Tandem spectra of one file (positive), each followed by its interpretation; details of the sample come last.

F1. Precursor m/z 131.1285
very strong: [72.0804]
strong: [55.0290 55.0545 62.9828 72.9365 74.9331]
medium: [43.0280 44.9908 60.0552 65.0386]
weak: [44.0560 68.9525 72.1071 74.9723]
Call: Tentatively Agmatine, N=C(N)NCCCCN (C5H14N4, [M+H]+). Likely class: Organonitrogen compounds. This scan alone may not settle the call. Elutes at 81 s.
Possible structures for C5H14N4 [M+H]+ (probability): Agmatine, N=C(N)NCCCCN: 0.70 | 2-(3-aminobutyl)guanidine, CC(N)CCN=C(N)N: 0.04 | none of these: 0.26
Peaks: m/z 55.0290 C2H3N2+ (loss of C3H12N2) | m/z 72.0804 C4H10N+ (loss of CH5N3)

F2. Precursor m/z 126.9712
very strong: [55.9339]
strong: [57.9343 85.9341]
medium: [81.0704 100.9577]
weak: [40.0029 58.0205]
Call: Reads as inorganic or metal-containing ion. Elutes at 80 s.

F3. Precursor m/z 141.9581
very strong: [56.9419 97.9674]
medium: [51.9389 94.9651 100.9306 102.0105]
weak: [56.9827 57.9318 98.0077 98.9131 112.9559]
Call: Reads as inorganic or metal-containing ion. Elutes at 80 s.

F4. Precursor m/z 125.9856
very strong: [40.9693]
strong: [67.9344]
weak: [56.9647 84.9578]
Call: Reads as inorganic or metal-containing ion. Elutes at 82 s.

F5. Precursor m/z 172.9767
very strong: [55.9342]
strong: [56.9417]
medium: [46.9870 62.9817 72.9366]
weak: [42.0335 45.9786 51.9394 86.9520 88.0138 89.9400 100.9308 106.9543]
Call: Reads as inorganic or metal-containing ion. Elutes at 83 s.

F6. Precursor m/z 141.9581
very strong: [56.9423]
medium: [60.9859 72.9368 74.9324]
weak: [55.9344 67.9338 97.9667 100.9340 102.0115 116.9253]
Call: Reads as inorganic or metal-containing ion. Elutes at 80 s.

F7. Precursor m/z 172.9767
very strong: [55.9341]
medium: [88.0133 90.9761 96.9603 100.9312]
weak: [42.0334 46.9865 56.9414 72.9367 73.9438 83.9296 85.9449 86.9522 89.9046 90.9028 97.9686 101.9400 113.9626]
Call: Reads as inorganic or metal-containing ion. Elutes at 82 s.

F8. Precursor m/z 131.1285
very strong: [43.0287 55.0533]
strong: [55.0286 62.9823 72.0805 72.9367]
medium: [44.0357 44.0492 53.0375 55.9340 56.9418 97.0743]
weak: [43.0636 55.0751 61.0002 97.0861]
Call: [M+H]+ of C5H14N4, probably Agmatine, N=C(N)NCCCCN. Likely class: Organonitrogen compounds. Elutes at 82 s.
Possible structures for C5H14N4 [M+H]+ (probability): Agmatine, N=C(N)NCCCCN: 0.73 | 2-(3-aminobutyl)guanidine, CC(N)CCN=C(N)N: 0.04 | none of these: 0.23
Peaks: m/z 44.0492 C2H6N+ (loss of C3H9N3) | m/z 55.0286 C2H3N2+ (loss of C3H12N2) | m/z 72.0805 C4H10N+ (piece *CCCCN)

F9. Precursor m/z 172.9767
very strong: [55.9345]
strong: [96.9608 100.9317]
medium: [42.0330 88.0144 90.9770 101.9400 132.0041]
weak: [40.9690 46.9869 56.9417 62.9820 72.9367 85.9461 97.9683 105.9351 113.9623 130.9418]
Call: Reads as inorganic or metal-containing ion. Elutes at 81 s.

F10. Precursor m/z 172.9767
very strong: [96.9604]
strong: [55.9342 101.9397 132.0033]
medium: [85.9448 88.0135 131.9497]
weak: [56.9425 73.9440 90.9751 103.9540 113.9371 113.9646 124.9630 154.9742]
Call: Reads as inorganic or metal-containing ion. Elutes at 82 s.

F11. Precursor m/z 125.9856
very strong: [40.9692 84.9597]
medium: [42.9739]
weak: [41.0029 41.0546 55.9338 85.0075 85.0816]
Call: Reads as inorganic or metal-containing ion. Elutes at 82 s.

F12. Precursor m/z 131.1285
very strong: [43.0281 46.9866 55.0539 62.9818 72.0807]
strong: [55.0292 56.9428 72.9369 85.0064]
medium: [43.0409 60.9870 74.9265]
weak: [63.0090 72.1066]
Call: [M+H]+ of C5H14N4; a weak lead is Agmatine, N=C(N)NCCCCN or something close to it. Likely class: Organonitrogen compounds. This scan alone may not settle the call. Elutes at 83 s.
Possible structures for C5H14N4 [M+H]+ (probability): Agmatine, N=C(N)NCCCCN: 0.42 | none of these: 0.58
Peaks: m/z 55.0292 C2H3N2+ (loss of C3H12N2) | m/z 72.0807 C4H10N+ (loss of CH5N3)

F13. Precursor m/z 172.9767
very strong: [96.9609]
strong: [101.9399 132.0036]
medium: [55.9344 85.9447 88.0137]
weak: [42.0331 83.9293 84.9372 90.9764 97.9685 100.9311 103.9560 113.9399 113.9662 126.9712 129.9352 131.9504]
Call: Reads as inorganic or metal-containing ion. Elutes at 81 s.

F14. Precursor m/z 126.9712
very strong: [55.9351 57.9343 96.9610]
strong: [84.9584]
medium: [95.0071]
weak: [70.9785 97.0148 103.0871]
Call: Reads as inorganic or metal-containing ion. Elutes at 80 s.

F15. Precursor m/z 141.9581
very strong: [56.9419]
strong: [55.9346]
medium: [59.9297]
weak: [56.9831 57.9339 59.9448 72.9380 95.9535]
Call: Reads as inorganic or metal-containing ion. Elutes at 80 s.

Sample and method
Species: Aspergillus section Flavi
Instrument: Agilent Quadrupole Time-of-Flight LC/MS
Material: agar culture plugs
Medium: Czapek yeast agar (CYA)
Extract: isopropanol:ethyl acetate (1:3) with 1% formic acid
Time: 7 days
Data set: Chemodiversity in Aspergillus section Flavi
